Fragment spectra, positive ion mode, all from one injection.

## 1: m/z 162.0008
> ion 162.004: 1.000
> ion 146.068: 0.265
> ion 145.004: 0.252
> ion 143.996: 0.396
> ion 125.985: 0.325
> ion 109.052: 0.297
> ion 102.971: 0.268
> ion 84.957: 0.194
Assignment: Reads as inorganic or metal-containing ion. This scan alone may not settle the call. Observed at 1.6 min.

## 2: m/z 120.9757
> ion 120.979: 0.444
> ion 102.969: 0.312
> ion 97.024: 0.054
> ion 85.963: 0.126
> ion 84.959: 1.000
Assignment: Reads as inorganic or metal-containing ion. Observed at 1.5 min.

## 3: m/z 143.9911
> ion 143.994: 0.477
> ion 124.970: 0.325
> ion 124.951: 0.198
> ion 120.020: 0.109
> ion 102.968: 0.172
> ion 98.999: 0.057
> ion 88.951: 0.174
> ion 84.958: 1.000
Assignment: Reads as inorganic or metal-containing ion. Observed at 1.6 min.

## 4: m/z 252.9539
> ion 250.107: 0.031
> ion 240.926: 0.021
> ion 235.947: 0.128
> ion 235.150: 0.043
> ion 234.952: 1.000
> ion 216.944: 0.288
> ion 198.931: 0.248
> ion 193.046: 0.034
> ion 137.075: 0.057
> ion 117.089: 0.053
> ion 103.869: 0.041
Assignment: Reads as inorganic or metal-containing ion. Observed at 1.4 min.

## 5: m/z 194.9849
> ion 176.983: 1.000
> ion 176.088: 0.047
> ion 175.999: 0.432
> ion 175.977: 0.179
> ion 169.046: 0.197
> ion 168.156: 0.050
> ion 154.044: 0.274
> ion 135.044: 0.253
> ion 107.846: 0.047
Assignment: Reads as inorganic or metal-containing ion. This scan alone may not settle the call. Observed at 1.3 min.

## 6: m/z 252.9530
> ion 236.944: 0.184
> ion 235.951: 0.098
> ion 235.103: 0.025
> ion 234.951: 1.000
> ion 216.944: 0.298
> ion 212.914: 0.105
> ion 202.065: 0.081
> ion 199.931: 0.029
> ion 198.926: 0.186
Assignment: Reads as inorganic or metal-containing ion. Observed at 1.5 min.

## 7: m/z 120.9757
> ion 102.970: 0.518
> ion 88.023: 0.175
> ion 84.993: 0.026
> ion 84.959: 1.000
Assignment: Reads as inorganic or metal-containing ion. This scan alone may not settle the call. Observed at 1.5 min.

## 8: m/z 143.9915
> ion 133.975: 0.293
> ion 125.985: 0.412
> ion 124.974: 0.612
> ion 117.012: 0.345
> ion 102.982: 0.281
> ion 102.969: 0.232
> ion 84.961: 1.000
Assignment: Reads as inorganic or metal-containing ion. Observed at 1.7 min.

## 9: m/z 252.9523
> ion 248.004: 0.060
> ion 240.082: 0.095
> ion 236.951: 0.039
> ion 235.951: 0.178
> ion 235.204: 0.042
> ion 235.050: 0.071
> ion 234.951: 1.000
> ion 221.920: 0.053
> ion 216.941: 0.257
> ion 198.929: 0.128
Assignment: Reads as inorganic or metal-containing ion. Observed at 1.3 min.

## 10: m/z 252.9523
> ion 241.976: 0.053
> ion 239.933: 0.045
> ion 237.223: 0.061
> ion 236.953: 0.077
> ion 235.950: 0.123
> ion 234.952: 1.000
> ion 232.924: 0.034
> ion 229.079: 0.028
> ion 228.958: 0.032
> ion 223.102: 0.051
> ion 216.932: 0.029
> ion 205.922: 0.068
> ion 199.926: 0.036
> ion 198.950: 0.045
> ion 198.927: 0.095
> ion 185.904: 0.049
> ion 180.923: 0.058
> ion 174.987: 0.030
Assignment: Reads as inorganic or metal-containing ion. Observed at 1.6 min.

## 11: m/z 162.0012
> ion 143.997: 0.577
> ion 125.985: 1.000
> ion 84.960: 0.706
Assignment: Reads as inorganic or metal-containing ion. Observed at 1.6 min.

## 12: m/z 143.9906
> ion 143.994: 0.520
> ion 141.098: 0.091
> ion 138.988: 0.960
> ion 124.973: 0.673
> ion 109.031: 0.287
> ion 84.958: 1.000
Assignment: Reads as inorganic or metal-containing ion. This scan alone may not settle the call. Observed at 1.5 min.

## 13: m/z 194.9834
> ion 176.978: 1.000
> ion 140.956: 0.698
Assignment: Reads as inorganic or metal-containing ion. This scan alone may not settle the call. Observed at 1.2 min.

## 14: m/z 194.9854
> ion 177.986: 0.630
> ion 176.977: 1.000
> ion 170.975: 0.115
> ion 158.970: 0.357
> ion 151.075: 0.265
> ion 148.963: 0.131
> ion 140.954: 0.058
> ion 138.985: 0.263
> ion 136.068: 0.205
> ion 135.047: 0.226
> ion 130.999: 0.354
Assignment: Reads as inorganic or metal-containing ion. This scan alone may not settle the call. Observed at 1.3 min.

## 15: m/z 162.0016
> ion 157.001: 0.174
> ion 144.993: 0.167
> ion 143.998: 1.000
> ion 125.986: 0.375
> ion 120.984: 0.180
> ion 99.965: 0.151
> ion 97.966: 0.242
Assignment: Reads as inorganic or metal-containing ion. This scan alone may not settle the call. Observed at 1.7 min.

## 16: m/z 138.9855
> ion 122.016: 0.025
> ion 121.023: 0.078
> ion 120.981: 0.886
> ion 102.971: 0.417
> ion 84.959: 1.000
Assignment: Reads as inorganic or metal-containing ion. This scan alone may not settle the call. Observed at 1.5 min.

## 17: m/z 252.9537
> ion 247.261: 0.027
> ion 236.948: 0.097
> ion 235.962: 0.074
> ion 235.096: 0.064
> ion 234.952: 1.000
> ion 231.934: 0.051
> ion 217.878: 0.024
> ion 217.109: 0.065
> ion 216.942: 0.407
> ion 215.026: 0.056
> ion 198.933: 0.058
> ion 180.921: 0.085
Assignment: Reads as inorganic or metal-containing ion. Observed at 1.4 min.

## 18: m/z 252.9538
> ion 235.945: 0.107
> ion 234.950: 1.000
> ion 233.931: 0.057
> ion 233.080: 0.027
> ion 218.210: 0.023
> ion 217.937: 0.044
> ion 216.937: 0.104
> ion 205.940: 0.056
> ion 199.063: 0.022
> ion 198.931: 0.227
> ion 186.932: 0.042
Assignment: Reads as inorganic or metal-containing ion. Observed at 1.3 min.

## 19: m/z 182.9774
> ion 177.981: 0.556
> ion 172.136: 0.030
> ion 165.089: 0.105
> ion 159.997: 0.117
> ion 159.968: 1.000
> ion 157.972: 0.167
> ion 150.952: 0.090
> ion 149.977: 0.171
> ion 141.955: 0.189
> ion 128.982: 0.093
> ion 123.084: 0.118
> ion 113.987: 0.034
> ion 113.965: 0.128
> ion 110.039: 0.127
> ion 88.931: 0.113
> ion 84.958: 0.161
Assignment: Reads as inorganic or metal-containing ion. This scan alone may not settle the call. Observed at 1.3 min.

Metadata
Organism or sample type: Homo sapiens
Acquired on: maXis
Run details: method: C18 reverse phase, ESI positive, maXis; material: facial skin swab; extract: ethanol-water 1:1; clinical group: healthy
Project: Shiseido skin samples
